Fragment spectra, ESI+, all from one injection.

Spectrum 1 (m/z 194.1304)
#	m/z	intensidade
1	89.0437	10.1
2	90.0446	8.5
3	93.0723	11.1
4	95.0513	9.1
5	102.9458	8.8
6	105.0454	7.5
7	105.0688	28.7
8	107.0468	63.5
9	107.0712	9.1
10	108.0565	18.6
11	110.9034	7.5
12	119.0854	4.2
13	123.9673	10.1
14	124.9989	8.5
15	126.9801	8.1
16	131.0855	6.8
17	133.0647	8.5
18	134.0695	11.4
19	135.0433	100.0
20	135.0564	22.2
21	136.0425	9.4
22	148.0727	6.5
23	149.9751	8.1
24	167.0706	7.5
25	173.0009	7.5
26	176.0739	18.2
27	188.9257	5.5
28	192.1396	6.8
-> Ion formula C10H16N3O+; adduct and structure open. A better scan would help confirm this. Observed at 654 s.

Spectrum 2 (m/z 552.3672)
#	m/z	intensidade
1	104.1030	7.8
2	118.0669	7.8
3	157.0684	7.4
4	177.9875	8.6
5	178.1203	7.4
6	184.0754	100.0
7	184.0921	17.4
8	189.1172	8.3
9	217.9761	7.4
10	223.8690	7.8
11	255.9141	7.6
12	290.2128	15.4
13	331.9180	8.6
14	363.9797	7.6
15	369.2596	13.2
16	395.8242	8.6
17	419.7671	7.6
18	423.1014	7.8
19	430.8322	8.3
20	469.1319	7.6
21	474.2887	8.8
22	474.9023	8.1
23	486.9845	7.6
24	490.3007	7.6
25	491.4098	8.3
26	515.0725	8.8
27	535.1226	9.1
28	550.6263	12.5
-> Tentative composition C27H55NO8P+. Observed at 666 s.
Peaks:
- 118.0669 C8H8N+
- 290.2128 C18H28NO2+
- 369.2596 C21H37O5+

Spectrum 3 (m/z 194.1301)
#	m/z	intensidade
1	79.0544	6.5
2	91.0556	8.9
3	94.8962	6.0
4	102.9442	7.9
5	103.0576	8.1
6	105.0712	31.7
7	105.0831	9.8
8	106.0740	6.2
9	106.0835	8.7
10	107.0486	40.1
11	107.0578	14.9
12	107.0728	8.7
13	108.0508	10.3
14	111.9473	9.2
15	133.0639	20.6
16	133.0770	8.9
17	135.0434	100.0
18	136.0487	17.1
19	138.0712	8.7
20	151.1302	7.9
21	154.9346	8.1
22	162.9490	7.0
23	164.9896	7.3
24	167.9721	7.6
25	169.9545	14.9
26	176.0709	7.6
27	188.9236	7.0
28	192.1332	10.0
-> Tentative composition C10H16N3O+. A better scan would help confirm this. Observed at 679 s.

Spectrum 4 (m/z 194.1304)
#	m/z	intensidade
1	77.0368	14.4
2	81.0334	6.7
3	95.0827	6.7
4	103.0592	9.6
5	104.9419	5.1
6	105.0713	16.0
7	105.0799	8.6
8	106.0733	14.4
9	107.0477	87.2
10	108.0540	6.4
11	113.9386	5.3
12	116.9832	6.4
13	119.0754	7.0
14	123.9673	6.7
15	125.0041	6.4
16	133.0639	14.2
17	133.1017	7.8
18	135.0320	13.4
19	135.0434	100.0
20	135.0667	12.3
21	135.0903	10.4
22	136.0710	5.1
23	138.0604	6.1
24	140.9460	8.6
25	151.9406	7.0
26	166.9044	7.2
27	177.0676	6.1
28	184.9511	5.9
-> Tentative composition C10H16N3O+. Observed at 705 s.
Peaks:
- 77.0368 C6H5+
- 81.0334 C5H5O+
- 105.0713 C8H9+ loss of C2H7N3O
- 133.0639 C9H9O+ loss of CH7N3
- 135.0903 C8H11N2+ loss of C2H5NO

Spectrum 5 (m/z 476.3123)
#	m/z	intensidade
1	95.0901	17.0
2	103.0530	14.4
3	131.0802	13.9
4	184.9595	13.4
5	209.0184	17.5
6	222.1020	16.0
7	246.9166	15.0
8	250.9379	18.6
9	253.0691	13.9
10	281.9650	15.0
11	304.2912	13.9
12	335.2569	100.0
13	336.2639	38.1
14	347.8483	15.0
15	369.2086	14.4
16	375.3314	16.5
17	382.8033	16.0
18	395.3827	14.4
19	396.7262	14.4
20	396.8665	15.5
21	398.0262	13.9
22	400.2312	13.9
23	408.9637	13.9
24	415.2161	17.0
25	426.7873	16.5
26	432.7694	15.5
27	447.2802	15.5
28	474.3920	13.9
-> Low-mass fragments fit 131.0802 C5H11N2O2+. Ranked ion formulas (unconfirmed): C22H48NNaO6P+ (score 0.09, explains 46%). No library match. Observed at 722 s.

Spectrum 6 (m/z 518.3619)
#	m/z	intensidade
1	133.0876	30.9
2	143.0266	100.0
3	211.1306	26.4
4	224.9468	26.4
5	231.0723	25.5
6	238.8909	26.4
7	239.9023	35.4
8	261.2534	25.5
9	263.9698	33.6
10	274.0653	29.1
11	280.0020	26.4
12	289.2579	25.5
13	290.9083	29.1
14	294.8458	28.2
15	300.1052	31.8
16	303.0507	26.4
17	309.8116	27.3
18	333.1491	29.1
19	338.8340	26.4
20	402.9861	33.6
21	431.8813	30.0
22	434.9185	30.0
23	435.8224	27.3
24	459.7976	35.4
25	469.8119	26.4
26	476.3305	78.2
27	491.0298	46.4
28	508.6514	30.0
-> Tentative composition C27H53NO6P+. Another ion of the same compound would help confirm this. Much of the strong signal is not assigned to this ion. Observed at 732 s.

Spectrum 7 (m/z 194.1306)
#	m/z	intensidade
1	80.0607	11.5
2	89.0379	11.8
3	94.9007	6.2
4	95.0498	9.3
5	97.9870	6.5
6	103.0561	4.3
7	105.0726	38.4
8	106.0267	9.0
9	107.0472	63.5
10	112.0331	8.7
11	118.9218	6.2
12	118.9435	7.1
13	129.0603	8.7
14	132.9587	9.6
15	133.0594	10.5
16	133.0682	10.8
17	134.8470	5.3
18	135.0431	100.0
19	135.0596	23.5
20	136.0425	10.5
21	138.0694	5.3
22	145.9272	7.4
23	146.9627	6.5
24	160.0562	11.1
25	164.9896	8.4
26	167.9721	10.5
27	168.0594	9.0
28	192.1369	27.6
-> Ion formula C10H16N3O+; adduct and structure open. A better scan would help confirm this. Observed at 734 s.

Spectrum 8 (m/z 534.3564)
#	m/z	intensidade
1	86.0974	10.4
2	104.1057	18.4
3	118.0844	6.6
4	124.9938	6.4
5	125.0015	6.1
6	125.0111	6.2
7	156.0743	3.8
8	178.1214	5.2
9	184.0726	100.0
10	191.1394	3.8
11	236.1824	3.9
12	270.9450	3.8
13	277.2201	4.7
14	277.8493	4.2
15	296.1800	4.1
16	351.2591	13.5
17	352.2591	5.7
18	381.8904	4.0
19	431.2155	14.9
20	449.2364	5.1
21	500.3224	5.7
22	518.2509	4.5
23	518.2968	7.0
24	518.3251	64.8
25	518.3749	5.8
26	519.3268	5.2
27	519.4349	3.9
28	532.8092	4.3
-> Tentative composition C27H53NO7P+. Observed at 740 s.
Peaks:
- 86.0974 C5H12N+
- 104.1057 C5H14NO+
- 125.0015 C2H6O4P+
- 178.1214 C11H16NO+
- 184.0726 C5H15NO4P+
- 352.2591 C17H39NO4P+
- 518.3251 C26H49NO7P+ loss of CH4

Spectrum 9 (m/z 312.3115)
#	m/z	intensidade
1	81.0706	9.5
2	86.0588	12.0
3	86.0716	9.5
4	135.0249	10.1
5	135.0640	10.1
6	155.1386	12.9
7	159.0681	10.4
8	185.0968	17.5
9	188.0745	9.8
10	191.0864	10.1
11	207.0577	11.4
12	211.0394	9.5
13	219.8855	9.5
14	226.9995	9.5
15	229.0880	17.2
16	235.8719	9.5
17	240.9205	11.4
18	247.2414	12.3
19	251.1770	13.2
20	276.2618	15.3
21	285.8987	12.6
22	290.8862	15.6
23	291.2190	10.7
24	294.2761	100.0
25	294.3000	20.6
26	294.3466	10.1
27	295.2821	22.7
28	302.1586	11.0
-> Neutral losses: H2O to 294.3000. Low-mass fragments fit 86.0588 C4H8NO+, 81.0706 C6H9+. Formula: undetermined. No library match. Observed at 768 s.

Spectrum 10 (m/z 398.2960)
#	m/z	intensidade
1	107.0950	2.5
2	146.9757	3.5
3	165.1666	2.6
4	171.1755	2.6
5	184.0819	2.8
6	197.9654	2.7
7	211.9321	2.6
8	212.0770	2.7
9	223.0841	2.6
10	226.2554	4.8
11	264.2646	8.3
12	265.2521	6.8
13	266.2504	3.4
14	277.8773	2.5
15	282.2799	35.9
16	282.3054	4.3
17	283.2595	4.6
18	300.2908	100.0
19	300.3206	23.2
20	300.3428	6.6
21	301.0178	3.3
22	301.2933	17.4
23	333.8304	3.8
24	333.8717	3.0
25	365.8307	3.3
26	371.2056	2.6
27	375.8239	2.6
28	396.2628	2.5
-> Tentative composition C22H40NO5+. A better scan would help confirm this. Observed at 770 s.
Peaks:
- 226.2554 C15H32N+
- 265.2521 C18H33O+
- 282.2799 C18H36NO+
- 300.2908 C18H38NO2+ loss of C4H2O3

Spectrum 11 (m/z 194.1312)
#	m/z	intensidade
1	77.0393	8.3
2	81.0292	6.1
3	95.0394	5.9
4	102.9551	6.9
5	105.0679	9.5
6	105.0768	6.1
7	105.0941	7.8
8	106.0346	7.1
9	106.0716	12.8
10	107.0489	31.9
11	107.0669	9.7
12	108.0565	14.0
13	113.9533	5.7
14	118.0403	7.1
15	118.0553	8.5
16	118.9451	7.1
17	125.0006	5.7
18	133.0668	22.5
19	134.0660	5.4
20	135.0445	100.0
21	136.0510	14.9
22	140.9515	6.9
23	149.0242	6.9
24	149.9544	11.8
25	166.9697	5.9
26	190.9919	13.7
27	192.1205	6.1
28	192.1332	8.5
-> Tentative composition C10H16N3O+. This spectrum alone may not be enough to confirm it. Much of the strong signal is not assigned to this ion. Observed at 784 s.

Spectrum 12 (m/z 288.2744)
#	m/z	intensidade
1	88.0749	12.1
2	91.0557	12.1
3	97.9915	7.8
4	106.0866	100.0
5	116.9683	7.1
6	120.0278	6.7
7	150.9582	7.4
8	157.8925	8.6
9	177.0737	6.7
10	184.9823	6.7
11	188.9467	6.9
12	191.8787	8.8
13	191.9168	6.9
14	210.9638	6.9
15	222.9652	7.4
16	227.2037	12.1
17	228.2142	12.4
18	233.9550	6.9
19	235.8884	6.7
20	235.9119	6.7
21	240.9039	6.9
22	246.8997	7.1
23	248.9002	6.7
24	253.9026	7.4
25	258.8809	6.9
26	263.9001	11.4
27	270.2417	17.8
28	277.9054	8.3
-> Low-mass fragments fit 88.0749 C4H10NO+. Formula: undetermined. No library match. Observed at 785 s.

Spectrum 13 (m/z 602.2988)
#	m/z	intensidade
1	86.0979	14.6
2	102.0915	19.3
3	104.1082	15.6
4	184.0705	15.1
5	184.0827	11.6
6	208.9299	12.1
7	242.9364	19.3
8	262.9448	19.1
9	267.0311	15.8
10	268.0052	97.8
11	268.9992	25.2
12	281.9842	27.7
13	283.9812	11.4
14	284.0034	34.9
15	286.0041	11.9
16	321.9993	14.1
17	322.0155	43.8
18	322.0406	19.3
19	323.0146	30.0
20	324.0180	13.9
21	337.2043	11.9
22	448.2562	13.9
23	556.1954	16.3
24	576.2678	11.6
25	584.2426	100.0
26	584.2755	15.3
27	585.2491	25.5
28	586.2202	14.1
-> Low-mass fragments fit 104.1082 C5H14NO+, 86.0979 C5H12N+. Often a marker: 104.1082 (choline); isomers are possible. Formula: undetermined. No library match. Observed at 807 s.

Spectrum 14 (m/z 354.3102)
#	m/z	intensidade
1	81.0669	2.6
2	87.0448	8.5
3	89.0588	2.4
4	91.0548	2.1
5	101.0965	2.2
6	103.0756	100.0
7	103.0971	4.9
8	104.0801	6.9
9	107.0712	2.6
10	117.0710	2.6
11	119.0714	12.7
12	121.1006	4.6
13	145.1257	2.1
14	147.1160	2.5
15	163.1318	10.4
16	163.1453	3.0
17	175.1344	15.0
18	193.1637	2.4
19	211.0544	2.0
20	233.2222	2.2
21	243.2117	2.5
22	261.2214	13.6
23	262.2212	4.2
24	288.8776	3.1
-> Low-mass fragments fit 87.0448 C4H7O2+. Formula: undetermined. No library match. Observed at 810 s.

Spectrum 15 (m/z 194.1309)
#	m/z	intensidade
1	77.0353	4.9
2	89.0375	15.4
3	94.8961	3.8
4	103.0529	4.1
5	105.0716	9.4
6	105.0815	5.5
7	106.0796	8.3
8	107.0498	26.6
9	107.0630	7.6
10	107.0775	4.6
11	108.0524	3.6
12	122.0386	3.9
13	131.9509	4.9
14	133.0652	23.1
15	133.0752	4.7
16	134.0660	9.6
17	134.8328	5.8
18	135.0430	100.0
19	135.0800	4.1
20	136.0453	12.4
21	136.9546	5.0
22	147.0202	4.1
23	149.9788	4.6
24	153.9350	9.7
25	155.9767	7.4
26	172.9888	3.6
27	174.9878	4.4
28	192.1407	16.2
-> Tentative composition C10H16N3O+. This spectrum alone may not be enough to confirm it. Observed at 813 s.

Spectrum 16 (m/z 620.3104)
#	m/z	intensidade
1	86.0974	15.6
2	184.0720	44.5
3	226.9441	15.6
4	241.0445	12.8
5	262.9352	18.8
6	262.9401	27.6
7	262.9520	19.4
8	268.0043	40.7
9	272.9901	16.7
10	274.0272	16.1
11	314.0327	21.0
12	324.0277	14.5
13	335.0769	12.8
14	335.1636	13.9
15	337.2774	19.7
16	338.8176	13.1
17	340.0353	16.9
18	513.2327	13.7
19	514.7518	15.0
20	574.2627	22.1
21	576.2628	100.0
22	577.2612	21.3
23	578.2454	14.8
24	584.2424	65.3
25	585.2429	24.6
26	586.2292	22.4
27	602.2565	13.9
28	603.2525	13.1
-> Neutral losses: C2H6O to 574.2627. Low-mass fragments fit 86.0974 C5H12N+. Formula: undetermined. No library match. Observed at 816 s.

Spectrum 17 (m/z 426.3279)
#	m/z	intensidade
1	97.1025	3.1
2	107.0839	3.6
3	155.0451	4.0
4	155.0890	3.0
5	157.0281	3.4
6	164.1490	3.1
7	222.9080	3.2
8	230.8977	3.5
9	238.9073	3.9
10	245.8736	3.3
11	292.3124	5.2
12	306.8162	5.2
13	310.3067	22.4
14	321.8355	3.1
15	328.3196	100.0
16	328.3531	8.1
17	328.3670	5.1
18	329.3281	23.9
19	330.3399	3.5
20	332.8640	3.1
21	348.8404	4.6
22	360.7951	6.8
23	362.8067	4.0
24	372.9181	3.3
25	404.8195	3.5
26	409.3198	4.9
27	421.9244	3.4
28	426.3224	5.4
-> Ranked ion formulas (unconfirmed): C24H44NO5+ (score 0.15, explains 45%). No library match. Observed at 818 s.

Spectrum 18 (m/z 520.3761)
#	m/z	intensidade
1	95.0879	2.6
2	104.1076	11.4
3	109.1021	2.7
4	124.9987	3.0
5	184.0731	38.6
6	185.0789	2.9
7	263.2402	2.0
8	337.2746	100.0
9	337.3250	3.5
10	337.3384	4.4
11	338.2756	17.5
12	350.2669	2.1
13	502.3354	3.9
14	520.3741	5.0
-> Tentatively the lipid LPC O-19:2 (C27H54NO6P, [M+H]+). A better scan would help confirm this. Observed at 821 s.
Peaks:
- 104.1076 C5H14NO+
- 184.0731 C5H15NO4P+
- 337.2746 C21H37O3+
- 520.3741 C27H55NO6P+ precursor

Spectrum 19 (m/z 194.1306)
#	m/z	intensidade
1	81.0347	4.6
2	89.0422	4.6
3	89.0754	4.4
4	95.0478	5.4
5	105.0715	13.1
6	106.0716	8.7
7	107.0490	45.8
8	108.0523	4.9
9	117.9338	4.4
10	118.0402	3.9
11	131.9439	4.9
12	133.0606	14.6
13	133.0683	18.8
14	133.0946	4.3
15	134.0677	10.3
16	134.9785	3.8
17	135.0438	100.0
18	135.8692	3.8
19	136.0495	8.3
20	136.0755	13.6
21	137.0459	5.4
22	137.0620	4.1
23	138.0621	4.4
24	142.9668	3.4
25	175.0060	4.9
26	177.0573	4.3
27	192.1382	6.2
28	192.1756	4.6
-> Tentative composition C10H16N3O+. This spectrum alone may not be enough to confirm it. Observed at 843 s.
